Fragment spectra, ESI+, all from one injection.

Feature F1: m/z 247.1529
high: 124.0870	147.1168 [C11H15+]	165.1274 [C11H17O+ loss of CH6O4]	194.0411	229.1434 [C12H21O4+ loss of H2O] | mid: 81.0700 [C6H9+]	105.0699 [C8H9+]	119.0856 [C9H11+]	121.1010	123.1167 [C9H15+]	131.0492 [C9H7O+]	157.1013 [C12H13+ loss of H10O5]	175.1118 [C12H15O+ loss of H8O4]	185.0361	193.1220 [C12H17O2+ loss of 3 H2O]	230.1466 | low: 56.9653	67.0546 [C5H7+]	69.0703 [C5H9+]	79.0546	91.0543 [C7H7+]	93.0698	95.0856 [C7H11+]	97.0648 [C6H9O+]	107.0854 [C8H11+]	109.0648	133.1014	137.0598	148.1203	166.1310	180.0440	203.0457	205.0137	211.1327 [C12H19O3+ loss of 2 H2O]	215.0284	224.0340
Annotation: Ion C12H23O5+, likely [M+H]+ of C12H22O5; structure open. Retention 2.9 min.

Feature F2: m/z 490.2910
high: 72.0811 [C4H10N+]	137.0597 [C8H9O2+]	250.1437 [C14H20NO3+]	267.1701 [C14H23N2O3+]	445.2333 [C24H33N2O6+ loss of C2H7N] | mid: 86.0966 [C5H12N+]	179.0706 [C10H11O3+]	251.1476	268.1732	446.2366 | low: 70.0655 [C4H8N+]	84.0809 [C5H10N+]	116.0706	120.0807 [C8H10N+]	249.1593 [C14H21N2O2+]
Annotation: Tentative composition C26H40N3O6+. Retention 2.9 min.

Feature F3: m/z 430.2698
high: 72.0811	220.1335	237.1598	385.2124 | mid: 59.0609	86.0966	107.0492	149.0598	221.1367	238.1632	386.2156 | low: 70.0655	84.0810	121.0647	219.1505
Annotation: Neutral losses: C2H7N to 385.2124. Small ions: 86.0966 C5H12N+, 72.0811 C4H10N+, 59.0609 C2H7N2+. Formula candidates: C24H36N3O4+, score 0.22. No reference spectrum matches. Retention 2.9 min.

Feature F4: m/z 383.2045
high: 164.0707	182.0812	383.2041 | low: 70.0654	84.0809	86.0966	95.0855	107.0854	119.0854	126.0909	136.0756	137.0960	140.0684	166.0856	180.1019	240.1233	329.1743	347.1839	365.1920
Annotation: Tentative composition C18H32NaO7+. Retention 2.9 min.

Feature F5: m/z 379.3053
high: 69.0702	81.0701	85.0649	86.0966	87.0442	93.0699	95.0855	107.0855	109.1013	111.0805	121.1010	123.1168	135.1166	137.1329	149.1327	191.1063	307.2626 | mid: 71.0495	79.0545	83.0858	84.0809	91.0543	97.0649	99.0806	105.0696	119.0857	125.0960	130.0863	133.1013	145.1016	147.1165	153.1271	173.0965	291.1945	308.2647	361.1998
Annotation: Small ions: 149.1327 C11H17+, 147.1165 C11H15+, 145.1016 C11H13+, 137.1329 C10H17+, 135.1166 C10H15+, 123.1168 C9H15+, 119.0857 C9H11+, 109.1013 C8H13+, 107.0855 C8H11+, 105.0696 C8H9+, 99.0806 C6H11O+, 97.0649 C6H9O+, 95.0855 C7H11+, 93.0699 C7H9+, 91.0543 C7H7+, 87.0442 C4H7O2+, 86.0966 C5H12N+, 85.0649 C5H9O+, 84.0809 C5H10N+, 83.0858 C6H11+, 81.0701 C6H9+, 79.0545 C6H7+, 71.0495 C4H7O+, 69.0702 C5H9+. Commonly read as 91.0543 (benzyl or tropylium), 86.0966 (leucine or isoleucine immonium), 84.0809 (lysine or pipecolate immonium), though other structures fit. Formula: undetermined. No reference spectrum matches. Retention 2.9 min.

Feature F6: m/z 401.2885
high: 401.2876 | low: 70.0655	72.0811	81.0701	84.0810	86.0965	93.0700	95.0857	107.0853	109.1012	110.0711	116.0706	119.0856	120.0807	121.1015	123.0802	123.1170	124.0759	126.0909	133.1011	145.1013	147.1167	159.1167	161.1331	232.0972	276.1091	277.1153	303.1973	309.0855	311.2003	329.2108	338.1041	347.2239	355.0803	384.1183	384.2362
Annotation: Small ions: 161.1331 C12H17+, 159.1167 C12H15+, 147.1167 C11H15+, 145.1013 C11H13+, 124.0759 C7H10NO+, 123.1170 C9H15+, 120.0807 C8H10N+, 119.0856 C9H11+, 116.0706 C5H10NO2+, 110.0711 C5H8N3+, 109.1012 C8H13+, 107.0853 C8H11+, 95.0857 C7H11+, 93.0700 C7H9+, 86.0965 C5H12N+, 84.0810 C5H10N+, 81.0701 C6H9+, 72.0811 C4H10N+, 70.0655 C4H8N+. Commonly read as 120.0807 (phenylalanine immonium), 110.0711 (histidine immonium), 86.0965 (leucine or isoleucine immonium), though other structures fit. Formula: undetermined. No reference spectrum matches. Retention 2.9 min.

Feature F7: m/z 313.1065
high: 267.1012 [C17H15O3+ loss of CH2O2]	295.0958 [C18H15O4+ loss of H2O] | mid: 221.0962 [C16H13O+ loss of C2H4O4]	249.0908 [C17H13O2+ loss of CH2O2 + H2O]	268.1046	296.0991 | low: 225.0910 [C15H13O2+ loss of C3H4O3]	250.0942	253.0858 [C16H13O3+ loss of C2H4O2]	277.0854 [C18H13O3+ loss of 2 H2O]
Annotation: Ion C18H17O5+, likely [M+H]+ of C18H16O5; structure open. Retention 2.9 min.

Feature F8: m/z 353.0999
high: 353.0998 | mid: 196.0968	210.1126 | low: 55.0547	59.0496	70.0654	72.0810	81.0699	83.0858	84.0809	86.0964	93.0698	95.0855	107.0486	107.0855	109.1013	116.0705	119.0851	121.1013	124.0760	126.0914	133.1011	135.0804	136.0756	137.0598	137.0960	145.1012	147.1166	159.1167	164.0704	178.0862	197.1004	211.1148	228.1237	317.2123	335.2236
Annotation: Small ions: 159.1167 C12H15+, 147.1166 C11H15+, 145.1012 C11H13+, 126.0914 C7H12NO+, 124.0760 C7H10NO+, 119.0851 C9H11+, 116.0705 C5H10NO2+, 109.1013 C8H13+, 107.0855 C8H11+, 95.0855 C7H11+, 93.0698 C7H9+, 86.0964 C5H12N+, 84.0809 C5H10N+, 83.0858 C6H11+, 81.0699 C6H9+, 72.0810 C4H10N+, 70.0654 C4H8N+, 59.0496 C3H7O+, 55.0547 C4H7+. Commonly read as 86.0964 (leucine or isoleucine immonium), 84.0809 (lysine or pipecolate immonium), 70.0654 (proline immonium), though other structures fit. Formula candidates: C12H21N2O8S+, score 0.14. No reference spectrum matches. Retention 2.9 min.

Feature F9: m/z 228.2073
high: 72.0811 [C4H10N+]	156.1384 [C9H18NO+ loss of C3H8N2]	183.1492 [C10H19N2O+ loss of C2H7N] | mid: 69.0702 [C5H9+]	81.0701 [C6H9+]	83.0858 [C6H11+]	84.0810 [C5H10N+]	91.0542 [C7H7+]	93.0699 [C7H9+]	95.0855 [C7H11+]	105.0700 [C8H9+]	119.0855 [C9H11+]	121.1013	147.1167	163.1120	165.1276	191.1065	201.0653 | low: 55.0549 [C4H7+]	57.0704 [C4H9+]	71.0495 [C4H7O+]	81.0337 [C5H5O+]	95.0494 [C6H7O+]	97.0649 [C6H9O+]	99.0442	107.0491 [C7H7O+]	107.0858 [C8H11+]	111.0801 [C7H11O+]	131.0863	135.1169 [C10H15+ loss of C2H11N3O]	163.9405	167.0698	175.1119	178.0858	184.1522	196.0382
Annotation: The ion is C12H26N3O+. A better scan would help confirm this. Retention 2.9 min.

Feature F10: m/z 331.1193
high: 267.1010 [C17H15O3+ loss of CH2O2 + H2O]	295.0958 [C18H15O4+ loss of 2 H2O] | mid: 186.0911	221.0963 [C16H13O+]	225.0908 [C15H13O2+]	249.0909 [C17H13O2+ loss of CH6O4]	296.0995 | low: 81.0700 [C6H9+]	83.0857	84.0810	86.0966	93.0701 [C7H9+]	95.0855 [C7H11+]	105.0699 [C8H9+]	107.0492 [C7H7O+]	107.0856 [C8H11+]	109.1011 [C8H13+]	119.0851 [C9H11+]	121.0654 [C8H9O+]	121.1013	130.0865	164.1071	250.0948	253.0858 [C16H13O3+ loss of C2H6O3]	267.1750	268.1047	277.0863 [C18H13O3+ loss of 3 H2O]	285.1838	313.1802	313.2145	314.1502
Annotation: Ion C18H19O6+, likely [M+H]+ of C18H18O6; structure open. Retention 2.9 min.
Candidates for C18H18O6 [M+H]+, with the chance of each: O=C(O)CCc1ccc(O)c(-c2cc(CCC(=O)O)ccc2O)c1 0.25 | O=C(O)CCc1ccc(Oc2cc(CCC(=O)O)ccc2O)cc1 0.08 | none of these 0.67

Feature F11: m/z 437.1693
high: 72.0811 [C4H10N+]	116.0706 [C5H10NO2+]	378.0974 [C21H16NO6+ loss of C3H9N]	420.1448 [C24H22NO6+ loss of NH3]	421.1472 | mid: 70.0654 [C4H8N+]	81.0701 [C6H9+]	84.0809 [C5H10N+]	86.0966 [C5H12N+]	107.0855 [C8H11+]	109.1011 [C8H13+]	120.0809 [C8H10N+]	121.1011	146.0271	379.1010 | low: 69.0703 [C5H9+]	74.0966 [C4H12N+]	95.0856 [C7H11+]	111.0805 [C7H11O+]	121.0649 [C8H9O+]	123.1169 [C9H15+]	145.1016 [C11H13+]	147.1165 [C11H15+]	167.0710 [C9H11O3+]	228.1000	291.1951	293.0946 [C22H13O+]	319.2277	349.0696 [C20H13O6+ loss of C4H12N2]	366.0969 [C20H16NO6+ loss of C4H9N]
Annotation: Tentative composition C24H25N2O6+. A better scan would help confirm this. Retention 2.9 min.

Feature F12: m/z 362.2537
high: 81.0701 [C6H9+]	87.0442 [C4H7O2+]	137.0961 [C9H13O+]	273.1848 [C18H25O2+ loss of H11NO4]	291.1950 [C18H27O3+ loss of H9NO3]	309.2054 [C18H29O4+ loss of 2 H2O + NH3] | mid: 67.0546 [C5H7+]	69.0703 [C5H9+]	70.0655	79.0543 [C6H7+]	93.0699 [C7H9+]	95.0491 [C6H7O+]	95.0857 [C7H11+]	97.0649 [C6H9O+]	97.1012 [C7H13+]	105.0548 [C4H9O3+]	105.0700 [C8H9+]	107.0856 [C8H11+]	109.0649 [C7H9O+]	109.1013 [C8H13+]	111.0805 [C7H11O+]	119.0855 [C9H11+]	121.1011	123.0803 [C8H11O+]	125.0959 [C8H13O+]	131.0858 [C10H11+]	135.0806 [C9H11O+]	135.1172 [C10H15+]	145.1013 [C11H13+]	147.1167 [C11H15+]	149.0960 [C10H13O+]	155.1071 [C9H15O2+]	173.1176 [C9H17O3+]	189.1126 [C9H17O4+]	193.1223 [C12H17O2+]	204.0629
Annotation: Tentatively delta14-9-PhytoF, CCC(O)C=CC(O)C1CC(O)C(CCCCCCCC(=O)O)O1 or a related isomer (C18H32O6, [M+NH4]+). Retention 2.9 min.
Candidates for C18H32O6 [M+NH4]+, with the chance of each: delta14-10-PhytoF, CCC(O)C=CC1OC(C(O)CCCCCCCC(=O)O)CC1O 0.13 | delta14-9-PhytoF, CCC(O)C=CC(O)C1CC(O)C(CCCCCCCC(=O)O)O1 0.09 | delta10-13-PhytoF, CCC1OC(C(O)C=CC(O)CCCCCCCC(=O)O)CC1O 0.04 | FA 18:2+4O, CCC(O)C1CC(O)C(C=CC(O)CCCCCCCC(=O)O)O1 0.04 | none of these 0.70

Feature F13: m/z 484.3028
high: 110.0713 [C5H8N3+]	140.0682	156.0770 [C6H10N3O2+]	484.3023 [C24H42N3O7+ (precursor)] | mid: 70.0655 [C4H8N+]	84.0809 [C5H10N+]	86.0966 [C5H12N+]	120.0810 [C8H10N+]	206.1174 [C12H16NO2+]	318.2177 [C18H28N3O2+]	438.2956 [C23H40N3O5+ loss of CH2O2] | low: 67.0547 [C5H7+]	69.0704 [C5H9+]	72.0813 [C4H10N+]	81.0701 [C6H9+]	93.0699 [C7H9+]	95.0604 [C5H7N2+]	95.0855 [C7H11+]	97.0650 [C6H9O+]	100.0756 [C5H10NO+]	107.0853	109.1009 [C8H13+]	112.0870 [C5H10N3+]	116.0706 [C5H10NO2+]	119.0856 [C9H11+]	121.1008	125.0964 [C8H13O+]	137.0596 [C8H9O2+]	149.0595 [C9H9O2+]	171.1496 [C9H19N2O+]	173.1313	180.1017 [C10H14NO2+]	240.1832	336.2298	360.1797	440.3146
Annotation: Ion C24H42N3O7+, likely [M+H]+ of C24H41N3O7; structure open. A better scan would help confirm this. Retention 2.9 min.

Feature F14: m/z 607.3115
high: 86.0966 [C5H12N+]	343.1656 [C19H23N2O4+] | mid: 70.0654 [C4H8N+]	72.0811 [C4H10N+]	84.0809 [C5H10N+]	89.0598	110.0712 [C5H8N3+]	120.0808 [C8H10N+]	133.0859	180.1016 [C10H14NO2+]	223.1229 [C15H15N2+]	344.1713	464.2179 [C26H30N3O5+]	607.3102 [C33H43N4O7+ (precursor)] | low: 84.0445 [C4H6NO+]	104.0529	116.0704 [C5H10NO2+]	129.1026 [C6H13N2O+]	135.1164	136.0755 [C8H10NO+]	137.0594 [C8H9O2+]	143.1172	166.0852	173.0921	208.0753 [C14H10NO+]	268.1433	345.1441 [C18H21N2O5+]	465.2242	466.2319 [C26H32N3O5+]	589.3001	590.3085
Annotation: Ion C33H43N4O7+, likely [M+H]+ of C33H42N4O7; structure open. A better scan would help confirm this. Retention 2.9 min.

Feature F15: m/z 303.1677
high: 180.1019 [C10H14NO2+] | mid: 124.0757 [C7H10NO+]	181.1061 | low: 81.0701 [C6H9+]	86.0966	95.0494 [C6H7O+]	95.0855 [C7H11+]	105.0700 [C8H9+]	107.0856	109.0648	109.1013	119.0855	121.1013	133.1014	135.1167	138.0913 [C8H12NO+]	256.0941	257.1283	285.1846	303.1642
Annotation: Tentative composition C17H23N2O3+. Retention 2.9 min.

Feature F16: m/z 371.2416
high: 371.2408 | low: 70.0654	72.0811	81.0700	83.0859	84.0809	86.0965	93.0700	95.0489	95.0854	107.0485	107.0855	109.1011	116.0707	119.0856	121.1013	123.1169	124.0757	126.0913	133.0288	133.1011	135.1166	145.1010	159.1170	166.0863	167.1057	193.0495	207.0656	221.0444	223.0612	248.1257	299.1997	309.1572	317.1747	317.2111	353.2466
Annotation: Neutral losses: 3 H2O to 317.2111. Small ions: 159.1170 C12H15+, 145.1010 C11H13+, 135.1166 C10H15+, 123.1169 C9H15+, 119.0856 C9H11+, 116.0707 C5H10NO2+, 109.1011 C8H13+, 107.0855 C8H11+, 95.0854 C7H11+, 93.0700 C7H9+, 86.0965 C5H12N+, 84.0809 C5H10N+, 83.0859 C6H11+, 81.0700 C6H9+, 72.0811 C4H10N+, 70.0654 C4H8N+. Commonly read as 86.0965 (leucine or isoleucine immonium), 84.0809 (lysine or pipecolate immonium), 70.0654 (proline immonium), though other structures fit. Formula: undetermined. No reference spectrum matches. Retention 2.9 min.

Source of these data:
Organism: Mus musculus
Acquired on: Q Exactive
Study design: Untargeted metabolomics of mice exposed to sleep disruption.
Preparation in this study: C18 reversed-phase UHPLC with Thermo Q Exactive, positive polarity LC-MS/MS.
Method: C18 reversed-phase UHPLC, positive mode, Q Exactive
Strain: C57BL/6N
Treatment: sleep disruption (group not specified)
Title: ONR MouseStudy
Accession: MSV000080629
